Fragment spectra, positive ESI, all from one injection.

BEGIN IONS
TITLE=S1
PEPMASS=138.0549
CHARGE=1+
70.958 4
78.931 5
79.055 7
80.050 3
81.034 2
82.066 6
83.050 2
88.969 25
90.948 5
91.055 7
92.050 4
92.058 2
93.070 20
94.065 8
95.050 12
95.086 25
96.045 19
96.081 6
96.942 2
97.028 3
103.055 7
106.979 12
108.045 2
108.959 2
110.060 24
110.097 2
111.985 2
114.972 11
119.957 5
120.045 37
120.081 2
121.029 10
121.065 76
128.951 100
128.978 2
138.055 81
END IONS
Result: Composition C7H8NO2+; not identified further. It comes off at 6.2 min.

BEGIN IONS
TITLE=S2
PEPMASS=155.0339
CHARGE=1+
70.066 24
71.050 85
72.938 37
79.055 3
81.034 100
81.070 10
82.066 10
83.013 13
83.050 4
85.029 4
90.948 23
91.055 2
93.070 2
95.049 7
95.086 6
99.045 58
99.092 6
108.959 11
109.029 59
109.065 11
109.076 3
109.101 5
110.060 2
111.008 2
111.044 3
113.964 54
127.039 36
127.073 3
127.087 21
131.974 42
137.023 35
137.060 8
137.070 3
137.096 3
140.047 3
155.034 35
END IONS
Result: Losses from the precursor: H2O to 137.023, CO to 127.039, CH2O2 to 109.029, C2H2O3 to 81.034. Fragments with one fitting formula: 127.039 C6H7O3+, 109.029 C6H5O2+, 99.045 C5H7O2+, 95.049 C6H7O+, 83.013 C4H3O2+, 81.034 C5H5O+, 71.050 C4H7O+. It comes off at 6.2 min.

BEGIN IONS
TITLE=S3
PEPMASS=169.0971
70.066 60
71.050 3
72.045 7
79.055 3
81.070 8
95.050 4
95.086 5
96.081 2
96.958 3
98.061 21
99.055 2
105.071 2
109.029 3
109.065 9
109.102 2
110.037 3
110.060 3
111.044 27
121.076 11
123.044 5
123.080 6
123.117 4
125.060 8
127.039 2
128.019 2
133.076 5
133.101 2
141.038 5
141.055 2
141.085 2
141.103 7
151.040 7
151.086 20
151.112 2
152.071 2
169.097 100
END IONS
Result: Tentatively Cyclo(-Ala-Pro), CC1N=C(O)C2CCCN2C1=O (C8H12N2O2, [M+H]+). Estimated probability 0.61. It comes off at 6.2 min.
Structure candidates for C8H12N2O2 [M+H]+, most likely first: Cyclo(-Ala-Pro), CC1N=C(O)C2CCCN2C1=O, p=0.61; other, p=0.39
Peak formulas, by exact mass: 70.066 = C4H8N+; 71.050 = C4H7O+; 72.045 = C3H6NO+; 79.055 = C6H7+; 81.070 = C6H9+; 95.050 = C6H7O+; 95.086 = C7H11+; 98.061 = C5H8NO+; 109.029 = C6H5O2+; 109.065 = C7H9O+; 110.060 = C6H8NO+; 111.044 = C6H7O2+; 121.076 = C7H9N2+; 123.044 = C7H7O2+; 125.060 = C7H9O2+; 133.076 = C8H9N2+; 141.103 = C7H13N2O+; 151.086 = C8H11N2O+; 169.097 = precursor

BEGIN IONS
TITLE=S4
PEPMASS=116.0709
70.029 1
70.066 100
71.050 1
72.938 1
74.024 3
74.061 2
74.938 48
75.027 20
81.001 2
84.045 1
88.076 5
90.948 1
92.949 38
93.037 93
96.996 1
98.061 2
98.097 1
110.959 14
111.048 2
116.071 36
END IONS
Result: Likely Proline, O=C(O)C1CCCN1 (C5H9NO2, [M+H]+). Some main peaks are unassigned, so the spectrum may be mixed. It comes off at 6.2 min.

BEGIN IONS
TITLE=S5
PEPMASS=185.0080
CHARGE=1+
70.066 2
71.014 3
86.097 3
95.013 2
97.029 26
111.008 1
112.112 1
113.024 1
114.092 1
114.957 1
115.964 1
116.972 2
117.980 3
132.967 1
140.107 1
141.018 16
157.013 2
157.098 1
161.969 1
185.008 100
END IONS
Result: Losses from the precursor: CO2 to 141.018. Fragments with one fitting formula: 157.013 C6H5O5+, 97.029 C5H5O2+, 95.013 C5H3O2+. It comes off at 6.3 min.

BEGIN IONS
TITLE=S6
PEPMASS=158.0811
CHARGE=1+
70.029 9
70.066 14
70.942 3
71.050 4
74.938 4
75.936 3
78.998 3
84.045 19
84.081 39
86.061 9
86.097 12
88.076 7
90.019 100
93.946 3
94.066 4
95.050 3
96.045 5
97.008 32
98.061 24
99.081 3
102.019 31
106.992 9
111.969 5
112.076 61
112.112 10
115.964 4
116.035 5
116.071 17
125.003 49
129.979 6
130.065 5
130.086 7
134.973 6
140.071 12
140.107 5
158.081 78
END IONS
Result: Likely formula C7H11NO3 ([M+H]+, ion C7H12NO3+). Estimated probability 0.75. It comes off at 6.3 min.
Peak formulas, by exact mass: 70.029 = C3H4NO+; 70.066 = C4H8N+; 84.045 = C4H6NO+; 84.081 = C5H10N+; 86.061 = C4H8NO+; 86.097 = C5H12N+; 88.076 = C4H10NO+; 90.019 = C2H4NO3+; 96.045 = C5H6NO+; 98.061 = C5H8NO+; 102.019 = C3H4NO3+; 112.076 = C6H10NO+; 116.035 = C4H6NO3+; 116.071 = C5H10NO2+; 130.086 = C6H12NO2+; 140.071 = C7H10NO2+; 158.081 = precursor

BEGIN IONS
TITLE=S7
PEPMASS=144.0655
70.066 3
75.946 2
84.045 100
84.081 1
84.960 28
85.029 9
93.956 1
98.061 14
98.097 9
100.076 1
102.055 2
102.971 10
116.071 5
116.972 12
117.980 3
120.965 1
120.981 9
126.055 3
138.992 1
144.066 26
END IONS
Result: Composition C6H10NO3+; not identified further. This scan alone may not settle the call. Estimated probability 0.93. It comes off at 6.3 min.
Peak formulas, by exact mass: 84.045 = C4H6NO+; 85.029 = C4H5O2+; 98.061 = C5H8NO+; 116.071 = C5H10NO2+; 144.066 = precursor

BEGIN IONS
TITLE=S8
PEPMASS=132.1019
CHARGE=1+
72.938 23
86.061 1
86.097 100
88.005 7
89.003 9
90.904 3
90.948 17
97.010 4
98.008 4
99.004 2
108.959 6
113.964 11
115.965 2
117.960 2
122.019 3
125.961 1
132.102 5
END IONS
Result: Tentatively Leucine, CC(C)CC(N)C(=O)O or a related isomer (C6H13NO2, [M+H]+). Estimated probability 0.67. It comes off at 6.3 min.
Structure candidates for C6H13NO2 [M+H]+, most likely first: Leucine, CC(C)CC(N)C(=O)O, p=0.67; Isoleucine, CCC(C)C(N)C(=O)O, p=0.06; other, p=0.27
Peak formulas, by exact mass: 86.097 = C5H12N+; 132.102 = precursor

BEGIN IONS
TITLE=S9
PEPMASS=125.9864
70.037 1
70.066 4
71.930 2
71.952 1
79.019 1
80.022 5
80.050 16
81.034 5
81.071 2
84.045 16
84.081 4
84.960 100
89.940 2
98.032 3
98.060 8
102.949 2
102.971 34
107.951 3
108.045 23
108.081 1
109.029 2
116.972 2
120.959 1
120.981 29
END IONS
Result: Likely calcium adduct ion: CaC3H4NO2+. Estimated probability 0.65. It comes off at 6.3 min.

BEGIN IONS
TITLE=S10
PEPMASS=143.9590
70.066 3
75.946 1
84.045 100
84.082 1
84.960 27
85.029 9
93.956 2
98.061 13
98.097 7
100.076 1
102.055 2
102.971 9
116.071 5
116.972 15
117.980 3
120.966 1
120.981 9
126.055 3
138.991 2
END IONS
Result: Likely inorganic or metal-containing ion. This scan alone may not settle the call. Estimated probability 0.78. It comes off at 6.4 min.

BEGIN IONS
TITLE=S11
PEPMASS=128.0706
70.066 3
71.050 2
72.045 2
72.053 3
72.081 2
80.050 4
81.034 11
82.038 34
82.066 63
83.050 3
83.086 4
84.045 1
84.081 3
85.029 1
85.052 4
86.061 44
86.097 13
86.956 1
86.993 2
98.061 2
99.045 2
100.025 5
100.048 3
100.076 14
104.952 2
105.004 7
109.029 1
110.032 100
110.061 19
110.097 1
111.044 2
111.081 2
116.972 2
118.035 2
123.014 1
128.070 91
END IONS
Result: Composition C6H10NO2+; not identified further. Estimated probability 0.99. It comes off at 6.4 min.
Peak formulas, by exact mass: 81.034 = C5H5O+; 82.066 = C5H8N+; 86.061 = C4H8NO+; 100.076 = C5H10NO+; 110.061 = C6H8NO+; 128.070 = precursor

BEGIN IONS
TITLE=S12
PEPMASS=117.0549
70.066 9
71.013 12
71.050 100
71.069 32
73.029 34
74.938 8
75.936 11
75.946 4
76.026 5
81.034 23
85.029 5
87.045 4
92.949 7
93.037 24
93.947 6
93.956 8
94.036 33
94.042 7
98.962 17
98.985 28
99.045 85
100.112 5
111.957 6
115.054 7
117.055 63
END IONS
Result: Likely formula C5H8O3 ([M+H]+, ion C5H9O3+). Estimated probability 0.74. It comes off at 6.4 min.
Peak formulas, by exact mass: 71.013 = C3H3O2+; 71.050 = C4H7O+; 73.029 = C3H5O2+; 81.034 = C5H5O+; 85.029 = C4H5O2+; 87.045 = C4H7O2+; 99.045 = C5H7O2+; 117.055 = precursor

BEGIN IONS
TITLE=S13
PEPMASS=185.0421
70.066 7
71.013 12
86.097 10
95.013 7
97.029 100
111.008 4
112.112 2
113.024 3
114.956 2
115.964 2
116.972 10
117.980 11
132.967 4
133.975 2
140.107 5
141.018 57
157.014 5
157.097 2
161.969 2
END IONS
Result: Best ion formula, uncertain: C6H10NaO5+. Estimated probability 0.50. It comes off at 6.4 min.
Peak formulas, by exact mass: 71.013 = C3H3O2+; 95.013 = C5H3O2+; 97.029 = C5H5O2+; 111.008 = C5H3O3+

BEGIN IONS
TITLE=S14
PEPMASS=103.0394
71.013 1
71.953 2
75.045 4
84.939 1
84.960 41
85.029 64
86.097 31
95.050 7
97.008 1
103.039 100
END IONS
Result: Losses from the precursor: H2O to 85.029. Fragments with one fitting formula: 85.029 C4H5O2+, 75.045 C3H7O2+. It comes off at 6.4 min.

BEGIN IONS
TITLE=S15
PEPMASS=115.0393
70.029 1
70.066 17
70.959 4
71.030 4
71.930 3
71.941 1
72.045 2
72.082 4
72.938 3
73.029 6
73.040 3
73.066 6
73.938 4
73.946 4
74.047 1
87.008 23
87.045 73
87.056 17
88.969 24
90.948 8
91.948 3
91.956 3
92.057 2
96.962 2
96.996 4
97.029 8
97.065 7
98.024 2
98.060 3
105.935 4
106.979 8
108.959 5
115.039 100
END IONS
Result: Losses from the precursor: H2O to 97.029, CO to 87.045, C2H4 to 87.008. Fragments with one fitting formula: 97.029 C5H5O2+, 87.045 C4H7O2+, 87.008 C3H3O3+, 73.029 C3H5O2+. It comes off at 6.4 min.

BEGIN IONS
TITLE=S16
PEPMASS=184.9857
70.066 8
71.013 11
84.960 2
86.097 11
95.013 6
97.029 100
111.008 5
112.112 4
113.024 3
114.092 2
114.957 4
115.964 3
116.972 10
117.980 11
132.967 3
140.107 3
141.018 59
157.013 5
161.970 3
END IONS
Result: Likely inorganic or metal-containing ion. This scan alone may not settle the call. Estimated probability 0.78. It comes off at 6.4 min.

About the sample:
Acquired on: Q Exactive
Run type: blank
Project: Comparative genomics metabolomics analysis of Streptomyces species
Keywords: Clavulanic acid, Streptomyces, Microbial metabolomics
